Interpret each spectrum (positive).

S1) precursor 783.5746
119.086:0.03
123.116:0.03
135.117:0.04
145.101:0.05 "C11H13+"
149.132:0.03
161.134:0.04
163.149:0.03
164.150:0.03
175.151:0.03
201.164:0.04 "C15H21+"
215.181:0.03
235.171:0.03
242.156:0.03
245.154:0.03
247.170:0.03
261.187:0.03
288.161:0.04
309.259:0.40 "C23H33+"
310.262:0.11
311.265:0.04
319.240:0.04
321.256:0.03
327.268:0.05 "C23H35O+"
337.254:0.24 "C24H33O+"
338.252:0.05
339.265:0.08
345.280:0.03
355.263:0.84 "C24H35O2+"
356.265:0.27
357.278:0.58 "C24H37O2+"
358.279:0.11
373.274:1.00 "C24H37O3+"
374.276:0.22
375.285:0.04
391.282:0.34 "C24H39O4+"
392.283:0.08
Call: Best ion formula, uncertain: C48H79O8+. Retention time: 2.9 min.
Ranked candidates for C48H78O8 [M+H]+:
CC(CCC(=O)OC1CCC2(C)C(C1)CC(O)C1C2CC(O)C2(C)C(C(C)CCC(=O)O)CCC12)C1CCC2C3CCC4CC(O)CCC4(C)C3CC(O)C12C 29%
CC(CCC(=O)O)C1CCC2C3C(O)CC4CC(OC(=O)CCC(C)C5CCC6C7C(O)CC8CC(O)CCC8(C)C7CC(O)C56C)CCC4(C)C3CCC12C 14%
CC(CCC(=O)OC1CCC2(C)C(C1)CC(O)C1C2CC(O)C2(C)C(C(C)CCC(=O)O)CCC12)C1CCC2C3C(O)CC4CC(O)CCC4(C)C3CCC12C 4%
other 53%

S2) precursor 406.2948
95.083:0.14
105.069:0.14 "C8H9+"
107.085:0.12 "C8H11+"
119.086:0.23 "C9H11+"
121.101:0.13 "C9H13+"
143.085:0.12 "C11H11+"
145.102:0.41 "C11H13+"
147.117:0.71 "C11H15+"
157.106:0.12
159.118:0.35 "C12H15+"
161.133:0.28 "C12H17+"
165.127:0.15 "C11H17O+"
171.116:0.15 "C13H15+"
173.135:0.16
185.131:0.14
199.149:0.24 "C15H19+"
207.138:0.11 "C13H19O2+"
211.147:0.15 "C16H19+"
213.162:0.28
217.159:0.16 "C15H21O+"
229.157:0.19
231.178:0.11
243.136:0.18
243.173:0.13 "C17H23O+"
307.243:0.23 "C23H31+ (loss of CH9NO4)"
309.255:0.21
325.252:1.00 "C23H33O+ (loss of CH7NO3)"
326.254:0.24
335.236:0.29 "C24H31O+ (loss of H9NO3)"
337.254:0.14
353.249:0.34 "C24H33O2+ (loss of 2 H2O + NH3)"
355.262:0.59
356.268:0.18
371.257:0.64 "C24H35O3+ (loss of H2O + NH3)"
372.266:0.14
373.272:0.12
Call: C24H40NO4+; most likely C24H36O4 as [M+NH4]+. No structure assigned. Class: Steroids and steroid derivatives. Retention time: 3.0 min.
Ranked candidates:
3,12-Diketocholanic acid, CC(CCC(=O)O)C1CCC2C3CCC4CC(=O)CCC4(C)C3CC(=O)C12C as [M+NH4]+ 49%
CC(CCC(N)=O)C1CCC2C3C(O)CC4CC(O)CCC4(C)C3CC(=O)C12C as [M+H]+ 4%
7,12-Dioxo-5beta-cholan-24-oic acid, CC(CCC(=O)O)C1CCC2C3C(=O)CC4CCCCC4(C)C3CC(=O)C12C as [M+NH4]+ 3%
other 44%

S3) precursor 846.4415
91.054:0.01
104.063:0.01
107.087:0.01
111.044:0.02
119.086:1.00 "C9H11+"
120.089:0.08
127.040:0.01
129.056:0.05 "C6H9O3+"
133.065:0.02
135.081:0.45 "C9H11O+"
136.084:0.08
147.066:0.07 "C6H11O4+"
207.102:0.01
263.125:0.01
281.139:0.24 "C15H21O5+"
282.140:0.05
295.117:0.02
295.166:0.01
397.200:0.01
415.211:0.57 "C24H31O6+"
416.215:0.19
416.323:0.01
417.215:0.03
433.225:0.01
437.193:0.31 "C33H25O+"
438.196:0.03
439.202:0.01
Call: Best ion formula, uncertain: C48H64NO12+. Another ion of the same compound would help confirm this. Retention time: 3.1 min.

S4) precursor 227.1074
91.054:0.24 "C7H7+"
103.052:0.21
107.046:0.11
115.055:0.16 "C9H7+"
117.072:0.09
121.064:0.40 "C8H9O+"
128.063:0.15
134.038:0.14
135.046:0.10
141.071:0.23 "C11H9+ (loss of C4H6O2)"
142.077:0.11
149.062:0.11
151.057:0.09
152.062:0.67
153.069:0.11 "C12H9+ (loss of C3H6O2)"
165.070:1.00 "C13H9+ (loss of C2H6O2)"
166.078:0.70
167.086:0.39 "C13H11+ (loss of C2H4O2)"
168.063:0.10
168.093:0.13
169.065:0.38 "C12H9O+ (loss of C3H6O)"
176.063:0.31
177.071:0.29 "C14H9+ (loss of CH6O2)"
178.079:0.73
179.082:0.11
181.067:0.16
183.084:0.22
193.067:0.10
194.073:0.58
195.079:0.23
196.089:0.17
197.097:0.10 "C14H13O+ (loss of CH2O)"
211.077:0.30 "C14H11O2+ (loss of CH4)"
212.084:0.45
213.086:0.17
227.108:0.10 "C15H15O2+ precursor"
Call: [M+H]+ of C15H14O2; best candidate, uncertain: Pinosylvin methyl ether, COc1cc(O)cc(C=Cc2ccccc2)c1. Class: Stilbenes. Retention time: 3.1 min.
Ranked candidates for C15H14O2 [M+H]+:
Pinosylvin methyl ether, COc1cc(O)cc(C=Cc2ccccc2)c1 62%
5-methoxy-2-[(E)-2-phenylethenyl]phenol, COc1ccc(C=Cc2ccccc2)c(O)c1 6%
other 32%

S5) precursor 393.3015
95.086:0.19 "C7H11+"
107.086:0.15 "C8H11+"
119.086:0.17 "C9H11+"
121.101:0.19 "C9H13+"
133.102:0.11 "C10H13+"
135.118:0.30 "C10H15+"
145.101:0.14 "C11H13+"
147.118:0.31 "C11H15+"
149.133:0.27 "C11H17+"
159.118:0.15 "C12H15+"
161.133:0.21 "C12H17+"
163.149:0.13 "C12H19+"
175.148:0.19 "C13H19+"
177.164:0.16 "C13H21+"
181.123:0.11 "C11H17O2+"
187.148:0.14 "C14H19+"
189.164:0.11 "C14H21+"
195.139:0.11 "C12H19O2+"
201.165:0.18 "C15H21+"
207.140:0.12 "C13H19O2+"
209.157:0.13
211.148:0.15 "C16H19+"
215.181:0.40 "C16H23+"
221.154:0.16 "C14H21O2+"
229.196:0.15 "C17H25+"
243.212:0.15 "C18H27+"
247.169:0.31 "C16H23O2+"
249.186:0.13 "C16H25O2+"
261.186:0.25 "C17H25O2+"
275.202:0.12 "C18H27O2+"
321.256:0.11 "C24H33+ (loss of H8O4)"
337.250:0.14
339.268:0.10 "C24H35O+ (loss of 3 H2O)"
355.263:0.13
357.279:1.00 "C24H37O2+ (loss of 2 H2O)"
358.280:0.24
Call: [M+H]+ of C24H40O4; a weak lead is Deoxycholic acid, CC(CCC(=O)O)C1CCC2C3CCC4CC(O)CCC4(C)C3CC(O)C12C or something close to it. Class: Steroids and steroid derivatives. Retention time: 3.2 min.
Ranked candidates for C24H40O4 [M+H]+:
Deoxycholic acid, CC(CCC(=O)O)C1CCC2C3CCC4CC(O)CCC4(C)C3CC(O)C12C 37%
Hyodeoxycholic acid, CC(CCC(=O)O)C1CCC2C3CC(O)C4CC(O)CCC4(C)C3CCC12C 11%
ChenoDeoxyCholic acid, CC(CCC(=O)O)C1CCC2C3C(O)CC4CC(O)CCC4(C)C3CCC12C 11%
CC(CCC(=O)O)C1CCC2C3CCC4CC(O)CCC4(C)C3C(O)CC12C 4%
other 37%

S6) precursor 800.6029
135.113:0.02
163.147:0.02
175.146:0.02
184.075:0.02
189.168:0.02
227.145:0.02
229.198:0.02
243.214:0.03
275.203:0.02
319.242:0.04
337.253:0.22 "C24H33O+"
338.255:0.06
339.268:0.08 "C24H35O+"
355.263:1.00 "C24H35O2+"
356.266:0.32
357.279:0.69 "C24H37O2+"
358.281:0.16
359.281:0.02
373.274:0.75 "C24H37O3+"
374.276:0.22
375.284:0.09
391.284:0.02
402.262:0.03
408.311:0.69 "C24H42NO4+"
409.262:0.02
409.313:0.26
410.249:0.03
410.319:0.09
410.756:0.02
411.255:0.02
411.329:0.04
413.151:0.02
413.266:0.72
414.270:0.10
447.245:0.02
608.419:0.02
Call: Best ion formula, uncertain: C48H82NO8+. Retention time: 3.3 min.

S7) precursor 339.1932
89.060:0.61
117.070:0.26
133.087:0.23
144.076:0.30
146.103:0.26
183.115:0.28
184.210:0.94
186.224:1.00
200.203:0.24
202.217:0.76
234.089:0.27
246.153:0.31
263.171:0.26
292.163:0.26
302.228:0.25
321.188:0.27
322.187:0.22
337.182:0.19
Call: Best ion formula, uncertain: C20H28NaO3+. Another ion of the same compound would help confirm this. Much of the strong signal is not assigned to this ion. Retention time: 3.4 min.

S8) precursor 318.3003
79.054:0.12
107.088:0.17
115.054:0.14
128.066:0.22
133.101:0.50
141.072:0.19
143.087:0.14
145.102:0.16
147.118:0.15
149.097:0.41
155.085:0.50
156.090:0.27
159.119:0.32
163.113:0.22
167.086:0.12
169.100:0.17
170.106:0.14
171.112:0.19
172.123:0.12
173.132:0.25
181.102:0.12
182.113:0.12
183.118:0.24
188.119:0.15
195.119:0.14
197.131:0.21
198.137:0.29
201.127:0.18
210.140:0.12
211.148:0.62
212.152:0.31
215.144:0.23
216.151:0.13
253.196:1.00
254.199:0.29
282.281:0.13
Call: The ion is C18H40NO3+. Another ion of the same compound would help confirm this. Much of the strong signal is not assigned to this ion. Retention time: 3.4 min.

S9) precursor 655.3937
95.078:0.05
120.075:0.05
131.086:0.10 "C10H11+"
140.046:0.05
146.983:0.06
168.107:0.05
173.131:0.05
180.103:0.05
184.073:0.07
185.118:0.05 "C10H17O3+"
203.035:0.05 "C11H7O4+"
227.146:0.05
228.053:0.05
229.199:0.05
253.199:0.09
305.122:0.05
313.842:0.05
316.178:0.05
317.207:0.07 "C18H30NaO3+"
321.182:1.00 "C20H26NaO2+"
322.152:0.07
322.187:0.17
323.194:0.08
335.218:0.05 "C18H32NaO4+"
337.104:0.18
337.198:0.07
337.235:0.16 "C18H34NaO4+"
339.193:0.88 "C20H28NaO3+"
339.251:0.19
340.195:0.31
340.251:0.10
342.208:0.05
558.263:0.06
590.227:0.05
599.280:0.05
653.350:0.05
Call: Best ion formula, uncertain: C40H56NaO6+. This scan alone may not settle the call. Retention time: 3.4 min.

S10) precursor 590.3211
86.084:0.07
95.082:0.07
104.106:0.31
105.109:0.07
146.984:0.23 "C4H4O4P+"
166.086:0.08 "C9H12NO2+"
172.119:0.08
180.104:0.26
184.078:0.13
185.095:0.06
187.096:0.07
197.083:0.07
197.134:0.10 "C15H17+"
214.088:0.08
221.162:0.07
255.211:0.07
282.282:0.07 "C18H36NO+"
285.082:0.08
286.203:0.07 "C15H28NO4+"
289.033:0.07
301.148:0.15
301.216:0.08
303.169:0.15 "C13H29NaO4P+"
343.161:0.09
344.167:0.09
365.231:0.07
385.276:0.08
407.255:0.10
408.264:0.07
416.291:0.06
443.178:0.08
447.186:0.12
464.229:0.08
531.250:1.00 "C27H41NaO7P+ (loss of C3H9N)"
532.254:0.37
533.244:0.11
Call: Tentatively the lipid LPC 22:6 (C30H50NO7P, [M+Na]+). Retention time: 3.4 min.

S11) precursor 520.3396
86.096:0.04 "C5H12N+"
95.086:0.01
97.100:0.01
104.107:0.18 "C5H14NO+"
109.102:0.01
125.000:0.06 "C2H6O4P+"
146.982:0.20
147.987:0.01
164.993:0.02
184.074:1.00 "C5H15NO4P+"
185.076:0.08
239.235:0.02
257.246:0.01
258.110:0.02
313.274:0.21 "C19H37O3+"
314.278:0.05
337.278:0.02
443.251:0.01
459.246:0.10
460.252:0.04
502.332:0.03
518.316:0.02
520.338:0.07 "C26H51NO7P+ precursor"
Call: Tentatively the lipid LPC 18:2 (C26H50NO7P, [M+H]+). Retention time: 3.5 min.

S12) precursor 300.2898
80.049:0.07 "C5H6N+"
81.061:0.09
82.067:0.11
91.053:0.13 "C7H7+"
93.070:0.15 "C7H9+"
94.066:0.16 "C6H8N+"
95.087:0.32 "C7H11+"
96.081:0.12 "C6H10N+"
97.087:0.07
105.073:0.22
106.074:0.08
107.085:0.23 "C8H11+"
108.092:0.07
110.094:0.07
117.068:0.07
118.985:0.07
123.137:0.08
125.098:0.11
131.089:0.08
145.110:0.07
156.997:0.09
163.149:0.10 "C12H19+"
195.076:0.07
195.136:0.10
211.152:0.10
216.848:0.07
217.103:0.07
252.269:0.60 "C17H34N+ (loss of CH4O2)"
253.269:0.21
254.278:0.09
255.199:0.08
262.253:0.07
264.271:0.89 "C18H34N+ (loss of 2 H2O)"
265.275:0.22
282.280:1.00 "C18H36NO+ (loss of H2O)"
283.283:0.33
Call: C18H38NO2+; most likely C18H37NO2 as [M+H]+. No structure assigned. Retention time: 3.5 min.

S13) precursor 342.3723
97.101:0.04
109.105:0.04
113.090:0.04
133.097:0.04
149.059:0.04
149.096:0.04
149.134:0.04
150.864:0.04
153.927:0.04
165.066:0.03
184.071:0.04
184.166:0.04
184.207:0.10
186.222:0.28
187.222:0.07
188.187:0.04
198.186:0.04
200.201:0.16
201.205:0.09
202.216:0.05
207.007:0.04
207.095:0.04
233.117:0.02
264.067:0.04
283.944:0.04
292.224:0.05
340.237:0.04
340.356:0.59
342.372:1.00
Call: Best ion formula, uncertain: C22H48NO+. This scan alone may not settle the call. Retention time: 3.5 min.

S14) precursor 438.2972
84.082:0.05 "C5H10N+"
85.102:0.09 "C6H13+"
86.092:0.05
98.098:0.04
98.983:0.13 "H4O4P+"
99.095:0.04
103.051:0.04
104.054:0.04
109.102:0.05 "C8H13+"
113.065:0.05
121.101:0.07 "C9H13+"
138.057:0.04
141.144:0.04
149.096:0.10 "C10H13O+"
155.011:0.16 "C3H8O5P+"
173.137:0.04
183.124:0.04
191.127:0.04
208.844:0.04
209.095:0.04
226.091:0.04
226.162:0.05
244.177:0.04
249.240:0.04
266.285:1.00 "C18H36N+"
267.209:0.04
267.251:0.06
267.287:0.19
268.290:0.05
284.295:0.23 "C18H38NO+"
285.294:0.06
346.250:0.05 "C18H37NO3P+ (loss of C3H8O3)"
364.266:0.17
365.257:0.04
371.081:0.04
438.294:0.05 "C21H45NO6P+ precursor"
Call: Tentatively the lipid LPE O-16:1 (C21H44NO6P, [M+H]+). Retention time: 3.7 min.

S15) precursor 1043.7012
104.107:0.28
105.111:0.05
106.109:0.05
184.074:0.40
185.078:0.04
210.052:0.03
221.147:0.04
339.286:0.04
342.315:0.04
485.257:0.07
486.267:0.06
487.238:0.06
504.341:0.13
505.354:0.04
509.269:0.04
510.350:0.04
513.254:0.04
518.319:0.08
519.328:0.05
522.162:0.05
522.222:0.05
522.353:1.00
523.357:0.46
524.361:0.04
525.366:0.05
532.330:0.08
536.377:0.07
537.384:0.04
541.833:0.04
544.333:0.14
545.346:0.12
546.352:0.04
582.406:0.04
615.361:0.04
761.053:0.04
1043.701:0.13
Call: The ion is C52H105N2O14P2+. Much of the strong signal is not assigned to this ion. Retention time: 3.8 min.

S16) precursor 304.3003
90.967:0.02
91.005:0.01
91.023:0.01
91.054:0.84 "C7H7+"
92.058:0.07
93.062:0.02
98.110:0.02
105.070:0.02
113.065:0.02
119.080:0.01
121.106:0.02
124.072:0.01
125.006:0.02
143.081:0.01
161.096:0.01
164.139:0.01
166.081:0.01
169.094:0.01
171.016:0.02
180.953:0.02
185.040:0.01
196.080:0.01
210.898:0.01
212.142:0.02
212.238:1.00 "C14H30N+ (loss of C7H8)"
213.240:0.16
214.244:0.02
243.281:0.01
254.280:0.01
258.018:0.01
263.016:0.02
304.301:0.48 "C21H38N+ precursor"
Call: The ion is C21H38N+. Class: Benzene and substituted derivatives. This scan alone may not settle the call. Retention time: 3.9 min.

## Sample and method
Organism: Mus musculus
Acquired on: impact
Material: feces
Genotype: ApoE knockout
Dataset: ApoE-Knockout Mice Hypoxia Antibiotics
Accession: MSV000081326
